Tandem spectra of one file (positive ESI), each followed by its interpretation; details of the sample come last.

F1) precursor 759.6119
mz 184.0724 abund 20
mz 701.5563 abund 100 = C42H79NaO4P+ loss of C2H6N2
mz 759.6076 abund 23 = C44H85N2NaO4P+ (precursor)
Assignment: Tentative composition C44H85N2NaO4P+. A better scan would help confirm this. tR 5.3 min.

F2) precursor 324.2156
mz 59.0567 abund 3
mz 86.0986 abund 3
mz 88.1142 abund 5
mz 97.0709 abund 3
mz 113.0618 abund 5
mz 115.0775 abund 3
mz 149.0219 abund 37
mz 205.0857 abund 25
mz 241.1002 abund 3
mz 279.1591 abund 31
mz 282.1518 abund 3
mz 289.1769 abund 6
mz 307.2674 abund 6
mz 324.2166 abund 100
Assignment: Tentative composition C18H30NO4+. A better scan would help confirm this. tR 5.2 min.

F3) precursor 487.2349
mz 97.0767 abund 7
mz 145.0951 abund 3
mz 147.0189 abund 8
mz 147.1180 abund 4
mz 151.0758 abund 5 = C9H11O2+
mz 165.0347 abund 8
mz 165.0916 abund 10 = C10H13O2+
mz 175.0709 abund 2
mz 177.0814 abund 3
mz 203.1069 abund 4 = C13H15O2+
mz 209.0764 abund 6
mz 231.1339 abund 5
mz 301.1389 abund 7
mz 305.0273 abund 8
mz 361.0933 abund 4
mz 361.1110 abund 3
mz 417.1582 abund 100 = C19H31O6P2+ loss of C5H10
mz 427.3188 abund 4
mz 427.3591 abund 31
mz 445.3571 abund 15
mz 445.3752 abund 38
mz 487.2381 abund 56 = C24H41O6P2+ (precursor)
Assignment: Tentative composition C24H41O6P2+. A better scan would help confirm this. tR 5.2 min.
Structure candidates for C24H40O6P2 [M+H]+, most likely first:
13% CC(C)(C)COP1OCC2(CO1)COP(Oc1ccc(C(C)(C)C)cc1C(C)(C)C)OC2 (in silico)
87% none of these

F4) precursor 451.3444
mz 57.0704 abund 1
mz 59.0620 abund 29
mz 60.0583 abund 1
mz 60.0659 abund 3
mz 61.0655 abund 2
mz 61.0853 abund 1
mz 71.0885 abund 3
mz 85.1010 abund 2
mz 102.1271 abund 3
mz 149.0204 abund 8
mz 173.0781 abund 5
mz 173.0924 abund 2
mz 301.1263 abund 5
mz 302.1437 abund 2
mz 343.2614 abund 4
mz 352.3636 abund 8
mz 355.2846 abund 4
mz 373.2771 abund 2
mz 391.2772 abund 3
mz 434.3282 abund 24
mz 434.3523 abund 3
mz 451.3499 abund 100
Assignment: Low-mass fragments fit 102.1271 C6H16N+, 85.1010 C6H13+, 61.0655 C3H9O+. Formula: undetermined. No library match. tR 5.2 min.

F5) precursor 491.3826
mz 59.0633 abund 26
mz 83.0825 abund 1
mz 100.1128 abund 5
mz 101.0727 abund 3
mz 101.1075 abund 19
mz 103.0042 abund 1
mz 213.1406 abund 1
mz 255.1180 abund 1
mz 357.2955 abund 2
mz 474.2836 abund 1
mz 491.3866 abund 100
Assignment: Low-mass fragments fit 101.1075 C5H13N2+, 100.1128 C6H14N+. Formula: undetermined. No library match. tR 5.2 min.

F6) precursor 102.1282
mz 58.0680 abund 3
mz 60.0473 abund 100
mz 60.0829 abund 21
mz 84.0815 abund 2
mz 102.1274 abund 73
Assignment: Tentative composition C6H16N+. tR 5.6 min.

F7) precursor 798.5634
mz 149.0229 abund 7 = C8H5O3+
mz 167.0338 abund 2
mz 184.0724 abund 10 = C5H15NO4P+
mz 261.1500 abund 2
mz 279.1583 abund 5 = C16H23O4+
mz 391.2837 abund 56 = C24H39O4+
mz 408.3141 abund 2
mz 739.4291 abund 1
mz 780.5513 abund 11 = C44H79NO8P+ loss of H2O
mz 798.5618 abund 100 = C44H81NO9P+ (precursor)
Assignment: Ion C44H81NO9P+, likely [M+H]+ of C44H80NO9P; structure open. Likely class: Glycerophospholipids. A better scan would help confirm this. tR 5.3 min.

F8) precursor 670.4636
mz 119.0844 abund 14 = C9H11+
mz 133.1025 abund 2
mz 135.0775 abund 2
mz 239.2352 abund 8 = C16H31O+
mz 385.2955 abund 33 = C22H41O5+
mz 501.3567 abund 15 = C31H49O5+ loss of C9H15NO2
mz 519.3639 abund 56 = C31H51O6+ loss of C9H13NO
mz 653.4491 abund 100
mz 668.3943 abund 2
mz 670.4696 abund 97 = C40H64NO7+ (precursor)
Assignment: Tentative composition C40H64NO7+. tR 5.2 min.

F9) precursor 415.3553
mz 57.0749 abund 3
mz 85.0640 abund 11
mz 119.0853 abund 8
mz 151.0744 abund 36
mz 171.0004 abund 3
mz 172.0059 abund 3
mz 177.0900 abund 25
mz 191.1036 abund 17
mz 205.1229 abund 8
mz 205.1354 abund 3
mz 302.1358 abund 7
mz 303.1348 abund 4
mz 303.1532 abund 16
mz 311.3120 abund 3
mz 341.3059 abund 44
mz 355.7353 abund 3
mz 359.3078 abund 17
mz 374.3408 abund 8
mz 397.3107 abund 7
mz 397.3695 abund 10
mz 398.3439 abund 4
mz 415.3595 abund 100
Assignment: Ion formula C28H47O2+; adduct and structure open. A better scan would help confirm this. tR 5.1 min.

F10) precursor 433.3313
mz 57.0714 abund 4
mz 57.0826 abund 1
mz 71.0866 abund 8 = C5H11+
mz 85.1012 abund 10 = C6H13+
mz 88.1188 abund 1
mz 99.1188 abund 1
mz 119.0820 abund 1
mz 121.0314 abund 2
mz 127.1491 abund 5 = C9H19+
mz 135.0756 abund 1
mz 141.1648 abund 5 = C10H21+
mz 149.0233 abund 26 = C8H5O3+
mz 167.0370 abund 1
mz 275.1611 abund 10
mz 282.1443 abund 1
mz 289.1787 abund 10 = C18H25O3+ loss of C9H20O
mz 293.1747 abund 3 = C17H25O4+ loss of C10H20
mz 307.1863 abund 3
mz 373.2849 abund 1
mz 416.2188 abund 3
mz 416.2428 abund 1
mz 433.3282 abund 100 = C27H45O4+ (precursor)
Assignment: Ion C27H45O4+, likely [M+H]+ of C27H44O4; structure open. Likely class: Benzene and substituted derivatives. tR 5.2 min.
Structure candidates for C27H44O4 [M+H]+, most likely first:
30% 2-O-decyl 1-O-nonyl benzene-1,2-dicarboxylate, CCCCCCCCCCOC(=O)c1ccccc1C(=O)OCCCCCCCCC
3% CC(C)CCCCCCCOC(=O)c1ccccc1C(=O)OCCCCCCC(C)C
3% CC(CCCOC(=O)c1ccccc1C(=O)OCCC(C)CC(C)(C)C)CC(C)(C)C (in silico)
64% none of these

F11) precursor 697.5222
mz 492.4669 abund 1
mz 514.4580 abund 12
mz 582.5435 abund 1
mz 582.5675 abund 1
mz 637.1719 abund 1
mz 638.1592 abund 2
mz 638.4517 abund 20 = C34H66NNaO6P+ loss of C3H9N
mz 697.5236 abund 100 = C37H75N2NaO6P+ (precursor)
Assignment: Likely the lipid SM 32:1;O2 (C37H75N2O6P, [M+Na]+). tR 5.2 min.

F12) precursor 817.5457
mz 163.1119 abund 4 = C11H15O+
mz 219.1733 abund 9 = C15H23O+
mz 470.2259 abund 4 = C25H32N3O6+
mz 576.2708 abund 16 = C32H38N3O7+
mz 632.3292 abund 30 = C36H46N3O7+ loss of C12H27N
mz 688.3924 abund 60 = C40H54N3O7+ loss of C8H19N
mz 744.4584 abund 19 = C44H62N3O7+ loss of C4H11N
mz 800.5248 abund 6 = C48H70N3O7+ loss of NH3
mz 817.5507 abund 100 = C48H73N4O7+ (precursor)
Assignment: Tentative composition C48H73N4O7+. A better scan would help confirm this. tR 5.2 min.

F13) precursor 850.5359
mz 184.0722 abund 2
mz 645.4880 abund 1
mz 667.4686 abund 9
mz 791.4641 abund 10 = C45H69NaO8P+ loss of C3H9N
mz 832.5840 abund 11
mz 850.5399 abund 100 = C48H78NNaO8P+ (precursor)
Assignment: Tentative composition C48H78NNaO8P+. Likely class: Glycerophospholipids. tR 5.4 min.

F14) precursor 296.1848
mz 121.0287 abund 3
mz 149.0230 abund 100 = C8H5O3+ loss of C8H21NO
mz 205.0858 abund 18
mz 279.1597 abund 18 = C16H23O4+ loss of NH3
Assignment: Tentatively Dibutyl phthalate, CCCCOC(=O)c1ccccc1C(=O)OCCCC or a related isomer (C16H22O4, [M+NH4]+). Likely class: Benzene and substituted derivatives. tR 5.5 min.
Structure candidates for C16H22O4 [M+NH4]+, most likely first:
53% Dibutyl phthalate, CCCCOC(=O)c1ccccc1C(=O)OCCCC
3% Diisobutyl phthalate, CC(C)COC(=O)c1ccccc1C(=O)OCC(C)C
44% none of these

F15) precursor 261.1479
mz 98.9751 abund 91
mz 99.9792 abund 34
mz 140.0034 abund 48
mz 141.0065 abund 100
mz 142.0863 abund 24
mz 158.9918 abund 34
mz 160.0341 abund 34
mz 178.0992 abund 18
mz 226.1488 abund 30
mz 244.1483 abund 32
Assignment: Tentative composition C16H21O3+. Possibly formed in the source. tR 5.2 min.

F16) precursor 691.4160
mz 301.1401 abund 33 = C16H22NaO4+
mz 413.2654 abund 100
mz 691.4140 abund 44 = C40H60NaO8+ (precursor)
Assignment: Tentative composition C40H60NaO8+. A better scan would help confirm this. tR 5.2 min.

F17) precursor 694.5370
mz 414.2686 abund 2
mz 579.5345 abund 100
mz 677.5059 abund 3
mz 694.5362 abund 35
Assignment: Tentative composition C37H77NO8P+. A better scan would help confirm this. tR 5.2 min.

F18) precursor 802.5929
mz 184.0731 abund 35 = C5H15NO4P+
mz 591.5623 abund 2
mz 784.5833 abund 100 = C44H83NO8P+ loss of H2O
mz 785.6188 abund 3
Assignment: Ion C44H85NO9P+, likely [M+H]+ of C44H84NO9P; structure open. Likely class: Glycerophospholipids. tR 5.2 min.

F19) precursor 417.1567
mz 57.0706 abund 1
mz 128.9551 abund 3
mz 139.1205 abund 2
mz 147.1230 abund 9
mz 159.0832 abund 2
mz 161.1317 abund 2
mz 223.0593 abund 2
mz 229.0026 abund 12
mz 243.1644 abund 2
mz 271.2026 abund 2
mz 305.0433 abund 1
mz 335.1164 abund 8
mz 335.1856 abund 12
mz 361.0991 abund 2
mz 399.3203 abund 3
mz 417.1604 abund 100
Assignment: Low-mass fragments fit 147.1230 C5H15N4O+, 57.0706 C4H9+. Formula: undetermined. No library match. tR 5.2 min.

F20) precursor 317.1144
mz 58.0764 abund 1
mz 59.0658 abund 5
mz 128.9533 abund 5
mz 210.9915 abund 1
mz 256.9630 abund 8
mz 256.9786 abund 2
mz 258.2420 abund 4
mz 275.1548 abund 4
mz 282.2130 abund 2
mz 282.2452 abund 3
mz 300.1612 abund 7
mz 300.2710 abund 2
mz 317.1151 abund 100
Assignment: Ion formula C16H22KO4+; adduct and structure open. Another ion of the same compound would help confirm this. tR 5.5 min.

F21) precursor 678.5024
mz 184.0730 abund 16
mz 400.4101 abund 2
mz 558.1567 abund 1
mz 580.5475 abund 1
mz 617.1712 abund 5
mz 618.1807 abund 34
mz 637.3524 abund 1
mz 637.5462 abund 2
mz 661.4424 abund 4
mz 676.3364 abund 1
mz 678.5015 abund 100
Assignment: Ion formula C36H73NO8P+; adduct and structure open. tR 5.3 min.

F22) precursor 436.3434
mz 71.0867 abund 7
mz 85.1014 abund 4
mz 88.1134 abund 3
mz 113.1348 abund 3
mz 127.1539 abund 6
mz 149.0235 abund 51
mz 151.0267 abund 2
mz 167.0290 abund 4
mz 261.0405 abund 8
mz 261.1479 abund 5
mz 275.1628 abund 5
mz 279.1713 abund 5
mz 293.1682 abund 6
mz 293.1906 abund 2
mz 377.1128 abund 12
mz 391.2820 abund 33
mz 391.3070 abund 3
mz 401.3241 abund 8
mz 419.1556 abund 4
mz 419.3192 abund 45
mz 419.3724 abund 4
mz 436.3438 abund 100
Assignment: Ion formula C26H46NO4+; adduct and structure open. A better scan would help confirm this. tR 5.1 min.

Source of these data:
Organism: Mus musculus
Study design: Male C57BL6 mice were fed control or high-fat diet, some given streptozotocin, and some switched back from high-fat to control chow (diet reversal). Plasma, sciatic nerve and dorsal root ganglia were collected at 16 or 24 weeks of age to study effects on neuropathy by lipidomics.
Time: 16 weeks of age
Treatment: high-fat diet
Strain: C57BL/6
Material: plasma
Title: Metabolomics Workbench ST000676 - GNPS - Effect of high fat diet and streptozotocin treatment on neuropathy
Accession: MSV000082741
